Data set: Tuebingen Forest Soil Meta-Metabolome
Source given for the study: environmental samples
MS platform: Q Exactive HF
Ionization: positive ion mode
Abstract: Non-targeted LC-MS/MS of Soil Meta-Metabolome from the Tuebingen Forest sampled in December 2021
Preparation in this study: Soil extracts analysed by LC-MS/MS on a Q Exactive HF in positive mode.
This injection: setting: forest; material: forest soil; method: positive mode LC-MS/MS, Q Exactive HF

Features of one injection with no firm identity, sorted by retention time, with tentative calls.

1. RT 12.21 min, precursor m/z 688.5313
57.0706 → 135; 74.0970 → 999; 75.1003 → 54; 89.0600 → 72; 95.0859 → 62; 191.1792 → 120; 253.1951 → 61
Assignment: Fragments with one fitting formula: 95.0859 C7H11+, 89.0600 C4H9O2+, 74.0970 C4H12N+. No formula scored well. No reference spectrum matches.

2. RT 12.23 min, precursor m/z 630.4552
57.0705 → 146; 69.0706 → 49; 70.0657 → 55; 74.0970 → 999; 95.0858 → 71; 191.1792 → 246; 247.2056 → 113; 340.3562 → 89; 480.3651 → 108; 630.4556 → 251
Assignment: Fragments with one fitting formula: 95.0858 C7H11+, 74.0970 C4H12N+. No formula scored well. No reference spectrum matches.

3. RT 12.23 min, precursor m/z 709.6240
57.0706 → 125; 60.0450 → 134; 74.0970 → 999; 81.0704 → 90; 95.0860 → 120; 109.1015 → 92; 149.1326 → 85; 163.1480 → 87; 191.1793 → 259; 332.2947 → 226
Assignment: Candidate ion formulas, none certain: C46H81N2O3+ 0.74. Top candidate: [M+H]+ of C46H80N2O3. If C46H81N2O3+: fragment formulas: 332.2947 C22H38NO+, 191.1793 C14H23+, 163.1480 C12H19+, 149.1326 C11H17+, 109.1015 C8H13+, 95.0860 C7H11+, 81.0704 C6H9+, 74.0970 C4H12N+, 60.0450 C2H6NO+, 57.0706 C4H9+. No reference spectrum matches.

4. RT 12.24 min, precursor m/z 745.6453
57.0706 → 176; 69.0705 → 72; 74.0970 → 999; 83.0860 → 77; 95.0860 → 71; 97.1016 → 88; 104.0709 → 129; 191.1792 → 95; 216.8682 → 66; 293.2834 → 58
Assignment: Candidate ion formulas, none certain: C46H85N2O5+ 0.73. If C46H85N2O5+: assigned ions: 293.2834 C20H37O+, 191.1792 C14H23+, 104.0709 C4H10NO2+, 97.1016 C7H13+, 95.0860 C7H11+, 83.0860 C6H11+, 74.0970 C4H12N+, 69.0705 C5H9+, 57.0706 C4H9+. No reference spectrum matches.

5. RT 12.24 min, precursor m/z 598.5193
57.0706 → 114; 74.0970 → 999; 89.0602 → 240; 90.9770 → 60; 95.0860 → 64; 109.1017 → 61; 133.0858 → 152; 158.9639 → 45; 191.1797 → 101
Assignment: Fragments with one fitting formula: 109.1017 C8H13+, 95.0860 C7H11+, 89.0602 C4H9O2+, 74.0970 C4H12N+. Often a marker: 89.0602 (polyethylene glycol unit); isomers are possible. No formula scored well. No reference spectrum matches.

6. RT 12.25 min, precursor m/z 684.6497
57.0706 → 166 [C4H9+]; 60.0451 → 697 [C2H6NO+]; 74.0970 → 999 [C4H12N+]; 81.0704 → 104 [C6H9+]; 95.0860 → 108 [C7H11+]; 191.1792 → 180 [C14H23+]; 264.2684 → 272 [C18H34N+]; 282.2790 → 427 [C18H36NO+]; 300.2897 → 144 [C18H38NO2+]; 666.6398 → 130 [C42H84NO4+ loss of H2O]
Assignment: C42H86NO5+; most likely C42H85NO5 as [M+H]+. No structure assigned.

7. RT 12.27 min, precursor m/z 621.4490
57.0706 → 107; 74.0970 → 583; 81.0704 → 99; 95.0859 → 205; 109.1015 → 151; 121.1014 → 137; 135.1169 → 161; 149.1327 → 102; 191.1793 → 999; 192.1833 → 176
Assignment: Fragments with one fitting formula: 149.1327 C11H17+, 109.1015 C8H13+, 95.0859 C7H11+, 81.0704 C6H9+, 74.0970 C4H12N+. No formula scored well. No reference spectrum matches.

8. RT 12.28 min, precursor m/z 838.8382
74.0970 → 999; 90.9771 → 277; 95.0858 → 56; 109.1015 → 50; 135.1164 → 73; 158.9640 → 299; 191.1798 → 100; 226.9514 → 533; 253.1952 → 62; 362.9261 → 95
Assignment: Fragments with one fitting formula: 109.1015 C8H13+, 95.0858 C7H11+, 74.0970 C4H12N+. No formula scored well. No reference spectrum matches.
